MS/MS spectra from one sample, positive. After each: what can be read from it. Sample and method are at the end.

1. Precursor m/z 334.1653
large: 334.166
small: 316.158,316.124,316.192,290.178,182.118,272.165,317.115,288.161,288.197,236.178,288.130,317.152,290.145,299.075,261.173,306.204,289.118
Losses from the precursor: CH2O2 to 288.161. tR 0.7 min.

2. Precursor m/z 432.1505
large: 397.114 [C18H21O10+ (H2O + NH3 lost)],379.103 [C18H19O9+ (2 H2O + NH3 lost)],333.097 [C17H17O7+ (CH9NO4 lost)],351.108 [C17H19O8+ (CH7NO3 lost)],361.092 [C18H17O8+ (H9NO3 lost)],305.103 [C16H17O6+ (C2H9NO5 lost)],369.119 [C17H21O9+ (CH5NO2 lost)],315.087 [C17H15O6+ (CH11NO5 lost)],287.092 [C16H15O5+ (C2H11NO6 lost)],361.130,415.120,273.076 [C15H13O5+ (C3H13NO6 lost)],319.081 [C16H15O7+ (C2H11NO4 lost)],245.082,259.096,315.122,337.090,351.070
Ion C18H26NO11+, likely [M+NH4]+ of C18H22O11; structure open. tR 0.7 min.

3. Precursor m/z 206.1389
large: 206.138 [C9H20NO4+ precursor],174.113 [C8H16NO3+ (CH4O lost)],113.060 [C6H9O2+ (C3H11NO2 lost)],128.071 [C6H10NO2+ (C3H10O2 lost)],88.076 [C4H10NO+ (C5H10O3 lost)],112.076 [C6H10NO+ (C3H10O3 lost)],98.060 [C5H8NO+ (C4H12O3 lost)],188.092,111.044 [C6H7O2+ (C3H13NO2 lost)],126.055 [C6H8NO2+ (C3H12O2 lost)],156.066,170.081,99.044 [C5H7O2+ (C4H13NO2 lost)],97.028 [C5H5O2+ (C4H15NO2 lost)],114.055,118.086 [C5H12NO2+ (C4H8O2 lost)],174.077,85.065 [C5H9O+ (C4H11NO3 lost)]
Ion C9H20NO4+, likely [M+H]+ of C9H19NO4; structure open. tR 0.9 min.

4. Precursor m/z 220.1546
large: 205.159,128.071,220.153 [C10H22NO4+ precursor],170.081,111.044 [C6H7O2+ (C4H15NO2 lost)],202.107,110.060 [C6H8NO+ (C4H14O3 lost)],142.086 [C7H12NO2+ (C3H10O2 lost)],85.029 [C4H5O2+ (C6H17NO2 lost)],188.092,113.060 [C6H9O2+ (C4H13NO2 lost)],83.049 [C5H7O+ (C5H15NO3 lost)],152.071,99.044 [C5H7O2+ (C5H15NO2 lost)],125.060 [C7H9O2+ (C3H13NO2 lost)],102.092 [C5H12NO+ (C5H10O3 lost)],88.076 [C4H10NO+ (C6H12O3 lost)],126.055
Ion C10H22NO4+, likely [M+H]+ of C10H21NO4; structure open. tR 0.9 min.

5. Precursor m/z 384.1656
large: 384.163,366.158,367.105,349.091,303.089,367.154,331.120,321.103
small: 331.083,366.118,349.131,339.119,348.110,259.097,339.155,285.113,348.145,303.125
Losses from the precursor: 2 H2O to 348.145. tR 1.9 min.

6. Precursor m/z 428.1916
large: 393.119,375.108,347.113 [C18H19O7+ (C2H11NO2 lost)],411.127,329.102 [C18H17O6+ (C2H13NO3 lost)],375.145 [C20H23O7+ (2 H2O + NH3 lost)],365.125,301.107 [C17H17O5+ (C3H13NO4 lost)],357.134 [C20H21O6+ (H9NO3 lost)],329.139 [C19H21O5+ (CH9NO4 lost)],393.156,357.096,347.150 [C19H23O6+ (CH7NO3 lost)],257.118,319.118 [C17H19O6+ (C3H11NO3 lost)],283.096 [C17H15O4+ (C3H15NO5 lost)],273.112
small: 311.128 [C19H19O4+ (CH11NO5 lost)]
Ion C20H30NO9+, likely [M+NH4]+ of C20H26O9; structure open. tR 3.0 min.

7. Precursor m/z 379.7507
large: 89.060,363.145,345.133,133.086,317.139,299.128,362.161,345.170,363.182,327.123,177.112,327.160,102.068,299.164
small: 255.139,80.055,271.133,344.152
Fragments with one fitting formula: 133.086 C6H13O3+, 89.060 C4H9O2+. Often a marker: 133.086 (polyethylene glycol unit), 89.060 (polyethylene glycol unit); isomers are possible. tR 4.8 min.

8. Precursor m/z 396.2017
large: 379.138,361.127,361.165 [C20H25O6+ (H2O + NH3 lost)],379.177,333.133 [C18H21O6+ (C2H9NO lost)],343.154 [C20H23O5+ (2 H2O + NH3 lost)],315.159 [C19H23O4+ (CH7NO3 lost)],315.123 [C18H19O5+ (C2H11NO2 lost)],343.117,297.149 [C19H21O3+ (CH9NO4 lost)],333.170 [C19H25O5+ (CH5NO2 lost)],287.128 [C17H19O4+ (C3H11NO3 lost)],269.117 [C17H17O3+ (C3H13NO4 lost)],297.112 [C18H17O4+ (C2H13NO3 lost)],271.133 [C17H19O3+ (C3H11NO4 lost)],269.154 [C18H21O2+ (C2H9NO5 lost)],325.144 [C20H21O4+ (H9NO3 lost)],243.138 [C16H19O2+ (C4H11NO5 lost)]
Ion C20H30NO7+, likely [M+NH4]+ of C20H26O7; structure open. tR 5.0 min.

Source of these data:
Source given for the study: Ocean Environmental Samples
Acquired on: Q Exactive
Method: Q Exactive LC-MS
Title: 220420 PlumesBlooms EnvMetabOrbi
